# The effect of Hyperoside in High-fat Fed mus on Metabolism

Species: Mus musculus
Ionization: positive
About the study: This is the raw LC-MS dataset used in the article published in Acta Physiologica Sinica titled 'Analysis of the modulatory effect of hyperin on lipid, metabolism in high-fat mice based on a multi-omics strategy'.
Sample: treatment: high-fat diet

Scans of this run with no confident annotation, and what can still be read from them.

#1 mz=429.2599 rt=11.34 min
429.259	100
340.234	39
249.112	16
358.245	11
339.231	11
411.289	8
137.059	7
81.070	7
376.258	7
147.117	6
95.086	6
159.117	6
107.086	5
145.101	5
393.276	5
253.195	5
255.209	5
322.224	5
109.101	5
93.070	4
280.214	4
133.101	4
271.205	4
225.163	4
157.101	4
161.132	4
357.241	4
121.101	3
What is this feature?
Ion formula probably C24H38NaO5+. This ion alone may not settle the call.
Fragment ions: m/z 81.070 C6H9+; m/z 93.070 C7H9+; m/z 95.086 C7H11+; m/z 107.086 C8H11+; m/z 109.101 C8H13+; m/z 121.101 C9H13+; m/z 133.101 C10H13+; m/z 137.059 C8H9O2+; m/z 145.101 C11H13+; m/z 147.117 C11H15+; m/z 157.101 C12H13+; m/z 159.117 C12H15+; m/z 161.132 C12H17+; m/z 225.163 C17H21+; m/z 249.112 C14H17O4+; m/z 253.195 C19H25+; m/z 271.205 C19H27O+; m/z 339.231 C23H31O2+ (loss of CH7NaO3); m/z 357.241 C23H33O3+ (loss of CH5NaO2); m/z 429.259 precursor

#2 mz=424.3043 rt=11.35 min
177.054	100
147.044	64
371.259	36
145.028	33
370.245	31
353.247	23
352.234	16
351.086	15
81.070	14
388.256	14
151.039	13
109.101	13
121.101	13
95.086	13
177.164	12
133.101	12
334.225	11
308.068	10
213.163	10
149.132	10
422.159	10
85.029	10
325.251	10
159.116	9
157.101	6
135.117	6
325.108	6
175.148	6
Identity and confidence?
Ion formula probably C24H42NO5+. Class: Steroids and steroid derivatives.
Fragment ions: m/z 81.070 C6H9+; m/z 85.029 C4H5O2+; m/z 95.086 C7H11+; m/z 109.101 C8H13+; m/z 121.101 C9H13+; m/z 133.101 C10H13+; m/z 135.117 C10H15+; m/z 145.028 C9H5O2+; m/z 147.044 C9H7O2+; m/z 149.132 C11H17+; m/z 151.039 C8H7O3+; m/z 157.101 C12H13+; m/z 159.116 C12H15+; m/z 175.148 C13H19+; m/z 177.054 C10H9O3+; m/z 177.164 C13H21+; m/z 213.163 C16H21+; m/z 325.251 C23H33O+ (loss of CH9NO4); m/z 353.247 C24H33O2+ (loss of H9NO3); m/z 371.259 C24H35O3+ (loss of 2 H2O + NH3)
Ranked candidates for C24H38O5 [M+NH4]+: 3-alpha-7-beta-12-keto, CC(CCC(=O)O)C1CCC2C3C(O)CC4CC(O)CCC4(C)C3CC(=O)C12C (0.26); CC(CCC(=O)O)C1CCC2C3C(CCC12C)C1(C)CCC(O)CC1(O)C3C=O (0.06); not listed (0.68)

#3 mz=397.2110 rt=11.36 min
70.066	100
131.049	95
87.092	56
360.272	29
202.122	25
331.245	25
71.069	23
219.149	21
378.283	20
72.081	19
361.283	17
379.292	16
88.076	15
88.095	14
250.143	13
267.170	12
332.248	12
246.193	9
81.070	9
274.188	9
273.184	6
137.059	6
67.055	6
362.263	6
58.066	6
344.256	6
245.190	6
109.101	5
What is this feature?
Ion C23H29N2O4+, likely [M+H]+ of C23H28N2O4; structure open.
Fragment ions: m/z 58.066 C3H8N+; m/z 67.055 C5H7+; m/z 70.066 C4H8N+; m/z 72.081 C4H10N+; m/z 81.070 C6H9+; m/z 87.092 C4H11N2+; m/z 88.076 C4H10NO+; m/z 109.101 C8H13+; m/z 131.049 C9H7O+; m/z 137.059 C8H9O2+; m/z 202.122 C13H16NO+; m/z 219.149 C13H19N2O+; m/z 245.190 C17H25O+; m/z 250.143 C14H20NO3+; m/z 267.170 C14H23N2O3+; m/z 273.184 C18H25O2+
Ranked candidates for C23H28N2O4 [M+H]+: COc1cc(CCC(=O)NCCCCNC(=O)C=Cc2ccccc2)ccc1O (in silico) (0.16); not listed (0.84)

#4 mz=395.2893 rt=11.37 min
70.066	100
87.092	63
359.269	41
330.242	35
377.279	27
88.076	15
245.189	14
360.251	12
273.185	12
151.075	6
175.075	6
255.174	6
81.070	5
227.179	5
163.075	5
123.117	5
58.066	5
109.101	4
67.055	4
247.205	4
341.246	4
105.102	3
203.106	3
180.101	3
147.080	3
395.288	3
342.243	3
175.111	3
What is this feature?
Ion C22H39N2O4+, likely [M+H]+ of C22H38N2O4; structure open.
Fragment ions: m/z 58.066 C3H8N+; m/z 67.055 C5H7+; m/z 70.066 C4H8N+; m/z 81.070 C6H9+; m/z 87.092 C4H11N2+; m/z 88.076 C4H10NO+; m/z 109.101 C8H13+; m/z 123.117 C9H15+; m/z 151.075 C9H11O2+; m/z 163.075 C10H11O2+; m/z 175.075 C11H11O2+; m/z 245.189 C17H25O+; m/z 330.242 C21H32NO2+ (loss of CH7NO2); m/z 359.269 C22H35N2O2+ (loss of 2 H2O); m/z 377.279 C22H37N2O3+ (loss of H2O); m/z 395.288 precursor

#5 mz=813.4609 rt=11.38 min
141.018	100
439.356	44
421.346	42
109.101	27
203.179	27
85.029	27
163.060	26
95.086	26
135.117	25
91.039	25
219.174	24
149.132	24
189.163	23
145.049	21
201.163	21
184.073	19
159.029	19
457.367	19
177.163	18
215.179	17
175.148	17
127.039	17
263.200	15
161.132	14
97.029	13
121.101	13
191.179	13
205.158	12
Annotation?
Tentatively Kudzusaponin SA1, CC1(C)CC2C3=CCC4C5(C)CCC(OC6OC(C(=O)O)C(O)C(O)C6OC6OC(CO)C(O)C(O)C6O)C(C)(CO)C5CCC4(C)C3(C)CCC2(C)C(O)C1O or a related isomer (C42H68O15, [M+H]+).
Fragment ions: m/z 85.029 C4H5O2+; m/z 91.039 C3H7O3+; m/z 95.086 C7H11+; m/z 97.029 C5H5O2+; m/z 109.101 C8H13+; m/z 121.101 C9H13+; m/z 127.039 C6H7O3+; m/z 135.117 C10H15+; m/z 141.018 C6H5O4+; m/z 145.049 C6H9O4+; m/z 149.132 C11H17+; m/z 159.029 C6H7O5+; m/z 161.132 C12H17+; m/z 163.060 C6H11O5+; m/z 175.148 C13H19+; m/z 177.163 C13H21+; m/z 184.073 C9H12O4+•; m/z 189.163 C14H21+; m/z 191.179 C14H23+; m/z 201.163 C15H21+; m/z 203.179 C15H23+; m/z 205.158 C14H21O+; m/z 215.179 C16H23+; m/z 219.174 C15H23O+; m/z 263.200 C17H27O2+; m/z 421.346 C30H45O+; m/z 439.356 C30H47O2+; m/z 457.367 C30H49O3+

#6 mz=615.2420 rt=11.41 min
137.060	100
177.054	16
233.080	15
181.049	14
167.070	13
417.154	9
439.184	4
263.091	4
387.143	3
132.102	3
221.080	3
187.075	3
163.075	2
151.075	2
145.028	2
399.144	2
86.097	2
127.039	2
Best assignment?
Ion formula probably C32H39O12+.
Fragment ions: m/z 137.060 C8H9O2+; m/z 167.070 C9H11O3+; m/z 177.054 C10H9O3+; m/z 181.049 C9H9O4+; m/z 233.080 C13H13O4+; m/z 417.154 C22H25O8+
Ranked candidates for C32H38O12 [M+H]+: buddlenol C, COc1cc(C(O)C(CO)Oc2c(OC)cc(C3OCC4C(c5cc(OC)c(O)c(OC)c5)OCC34)cc2OC)ccc1O (0.39); not listed (0.61)

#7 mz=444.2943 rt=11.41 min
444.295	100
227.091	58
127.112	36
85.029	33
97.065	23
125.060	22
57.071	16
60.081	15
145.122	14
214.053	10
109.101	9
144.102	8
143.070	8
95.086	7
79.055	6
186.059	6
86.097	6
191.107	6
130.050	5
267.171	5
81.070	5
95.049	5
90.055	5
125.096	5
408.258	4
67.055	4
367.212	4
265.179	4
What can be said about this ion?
Ion C23H42NO7+, likely [M+H]+ of C23H41NO7; structure open. Class: Fatty Acyls.
Fragment ions: m/z 57.071 C4H9+; m/z 60.081 C3H10N+; m/z 67.055 C5H7+; m/z 79.055 C6H7+; m/z 81.070 C6H9+; m/z 85.029 C4H5O2+; m/z 86.097 C5H12N+; m/z 90.055 C3H8NO2+; m/z 95.049 C6H7O+; m/z 95.086 C7H11+; m/z 97.065 C6H9O+; m/z 109.101 C8H13+; m/z 125.060 C7H9O2+; m/z 125.096 C8H13O+; m/z 127.112 C8H15O+; m/z 130.050 C5H8NO3+; m/z 143.070 C7H11O3+; m/z 144.102 C7H14NO2+; m/z 145.122 C8H17O2+; m/z 191.107 C12H15O2+; m/z 227.091 C11H15O5+; m/z 265.179 C16H25O3+; m/z 367.212 C20H31O6+ (loss of C3H11NO); m/z 444.295 precursor

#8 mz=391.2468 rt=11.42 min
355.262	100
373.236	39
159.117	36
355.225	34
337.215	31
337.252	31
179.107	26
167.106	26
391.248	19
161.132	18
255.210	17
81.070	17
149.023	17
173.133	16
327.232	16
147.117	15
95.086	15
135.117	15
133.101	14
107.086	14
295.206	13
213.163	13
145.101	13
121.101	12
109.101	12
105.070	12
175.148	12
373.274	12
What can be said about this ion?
Ion formula C23H35O5+; adduct and structure open. Class: Steroids and steroid derivatives.
Fragment ions: m/z 81.070 C6H9+; m/z 95.086 C7H11+; m/z 105.070 C8H9+; m/z 107.086 C8H11+; m/z 109.101 C8H13+; m/z 121.101 C9H13+; m/z 133.101 C10H13+; m/z 135.117 C10H15+; m/z 145.101 C11H13+; m/z 147.117 C11H15+; m/z 149.023 C8H5O3+; m/z 159.117 C12H15+; m/z 161.132 C12H17+; m/z 167.106 C10H15O2+; m/z 173.133 C13H17+; m/z 175.148 C13H19+; m/z 179.107 C11H15O2+; m/z 213.163 C16H21+; m/z 255.210 C19H27+; m/z 295.206 C21H27O+ (loss of C2H8O4); m/z 327.232 C22H31O2+ (loss of CH2O2 + H2O); m/z 337.215 C23H29O2+ (loss of 3 H2O); m/z 373.236 C23H33O4+ (loss of H2O); m/z 391.248 precursor

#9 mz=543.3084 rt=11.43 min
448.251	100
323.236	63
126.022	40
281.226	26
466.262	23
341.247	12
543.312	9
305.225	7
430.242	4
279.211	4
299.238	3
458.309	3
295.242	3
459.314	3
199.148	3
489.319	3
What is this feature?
Formula candidates: C27H47N2O7S+ (score 0.74, explains 89%). If C27H47N2O7S+: fragment formulas: 466.262 C25H40NO5S+, 448.251 C25H38NO4S+, 430.242 C25H36NO3S+, 341.247 C23H33O2+, 323.236 C15H35N2O3S+, 305.225 C15H33N2O2S+, 281.226 C21H29+, 126.022 C2H8NO3S+.

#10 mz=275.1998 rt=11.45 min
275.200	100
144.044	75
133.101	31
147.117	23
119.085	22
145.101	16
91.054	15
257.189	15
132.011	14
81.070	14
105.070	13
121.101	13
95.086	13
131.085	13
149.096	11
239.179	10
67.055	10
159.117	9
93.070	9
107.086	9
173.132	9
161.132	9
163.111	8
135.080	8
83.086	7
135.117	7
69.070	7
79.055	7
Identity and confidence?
Ion formula C18H27O2+; adduct and structure open.
Fragment ions: m/z 67.055 C5H7+; m/z 69.070 C5H9+; m/z 79.055 C6H7+; m/z 81.070 C6H9+; m/z 83.086 C6H11+; m/z 91.054 C7H7+; m/z 93.070 C7H9+; m/z 95.086 C7H11+; m/z 105.070 C8H9+; m/z 107.086 C8H11+; m/z 119.085 C9H11+; m/z 121.101 C9H13+; m/z 131.085 C10H11+; m/z 133.101 C10H13+; m/z 135.080 C9H11O+; m/z 135.117 C10H15+; m/z 145.101 C11H13+; m/z 147.117 C11H15+; m/z 149.096 C10H13O+; m/z 159.117 C12H15+; m/z 161.132 C12H17+; m/z 163.111 C11H15O+; m/z 173.132 C13H17+; m/z 239.179 C18H23+ (loss of 2 H2O); m/z 257.189 C18H25O+ (loss of H2O); m/z 275.200 precursor

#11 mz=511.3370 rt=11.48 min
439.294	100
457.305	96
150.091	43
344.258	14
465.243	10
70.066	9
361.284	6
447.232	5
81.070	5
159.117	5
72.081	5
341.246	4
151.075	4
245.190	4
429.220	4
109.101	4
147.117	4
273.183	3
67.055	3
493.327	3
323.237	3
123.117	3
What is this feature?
Ion C27H47N2O7+, likely [M+H]+ of C27H46N2O7; structure open.
Fragment ions: m/z 70.066 C4H8N+; m/z 72.081 C4H10N+; m/z 81.070 C6H9+; m/z 150.091 C9H12NO+; m/z 151.075 C9H11O2+; m/z 159.117 C12H15+; m/z 245.190 C17H25O+; m/z 344.258 C22H34NO2+; m/z 361.284 C22H37N2O2+; m/z 439.294 C27H39N2O3+ (loss of H8O4); m/z 457.305 C27H41N2O4+ (loss of 3 H2O)

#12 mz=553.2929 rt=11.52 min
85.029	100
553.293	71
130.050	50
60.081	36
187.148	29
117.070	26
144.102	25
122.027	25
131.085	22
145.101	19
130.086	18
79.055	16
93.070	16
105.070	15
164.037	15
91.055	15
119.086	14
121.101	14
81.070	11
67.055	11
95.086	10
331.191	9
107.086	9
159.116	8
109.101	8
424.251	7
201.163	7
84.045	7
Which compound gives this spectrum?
Low-mass fragments fit 159.116 C12H15+, 145.101 C11H13+, 144.102 C7H14NO2+, 131.085 C10H11+, 130.086 C6H12NO2+, 130.050 C5H8NO3+, 121.101 C9H13+, 119.086 C9H11+, 117.070 C9H9+, 109.101 C8H13+, 107.086 C8H11+, 105.070 C8H9+, 95.086 C7H11+, 93.070 C7H9+, 91.055 C7H7+, 85.029 C4H5O2+, 84.045 C4H6NO+, 81.070 C6H9+, 79.055 C6H7+. Possible markers: 85.029 (the acylcarnitine marker).

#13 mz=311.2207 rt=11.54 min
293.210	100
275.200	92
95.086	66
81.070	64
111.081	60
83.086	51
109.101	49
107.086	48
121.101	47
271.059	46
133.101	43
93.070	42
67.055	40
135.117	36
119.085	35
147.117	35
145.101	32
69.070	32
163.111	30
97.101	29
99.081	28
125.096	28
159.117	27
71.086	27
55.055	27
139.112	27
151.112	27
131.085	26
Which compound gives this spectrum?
Ion formula C18H31O4+; adduct and structure open.
Fragment ions: m/z 55.055 C4H7+; m/z 67.055 C5H7+; m/z 69.070 C5H9+; m/z 71.086 C5H11+; m/z 81.070 C6H9+; m/z 83.086 C6H11+; m/z 93.070 C7H9+; m/z 95.086 C7H11+; m/z 97.101 C7H13+; m/z 99.081 C6H11O+; m/z 107.086 C8H11+; m/z 109.101 C8H13+; m/z 111.081 C7H11O+; m/z 119.085 C9H11+; m/z 121.101 C9H13+; m/z 125.096 C8H13O+; m/z 131.085 C10H11+; m/z 133.101 C10H13+; m/z 135.117 C10H15+; m/z 139.112 C9H15O+; m/z 145.101 C11H13+; m/z 147.117 C11H15+; m/z 151.112 C10H15O+; m/z 159.117 C12H15+; m/z 163.111 C11H15O+; m/z 275.200 C18H27O2+ (loss of 2 H2O)

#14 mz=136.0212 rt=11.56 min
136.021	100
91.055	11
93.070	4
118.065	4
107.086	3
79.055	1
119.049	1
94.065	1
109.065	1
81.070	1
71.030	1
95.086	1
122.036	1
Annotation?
Ion formula probably C7H6NS+. This spectrum alone may not be enough to confirm it.

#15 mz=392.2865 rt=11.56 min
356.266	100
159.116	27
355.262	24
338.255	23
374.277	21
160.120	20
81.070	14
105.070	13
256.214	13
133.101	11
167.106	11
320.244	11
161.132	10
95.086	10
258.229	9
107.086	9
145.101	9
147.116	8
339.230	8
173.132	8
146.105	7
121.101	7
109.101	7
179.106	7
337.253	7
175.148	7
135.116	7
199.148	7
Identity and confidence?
Losses from the precursor: H2O to 374.277, 2 H2O to 356.266, 3 H2O to 338.255. Low-mass fragments fit 173.132 C13H17+, 161.132 C12H17+, 159.116 C12H15+, 147.116 C11H15+, 145.101 C11H13+, 135.116 C10H15+, 133.101 C10H13+, 121.101 C9H13+, 109.101 C8H13+, 107.086 C8H11+, 105.070 C8H9+, 95.086 C7H11+, 81.070 C6H9+.
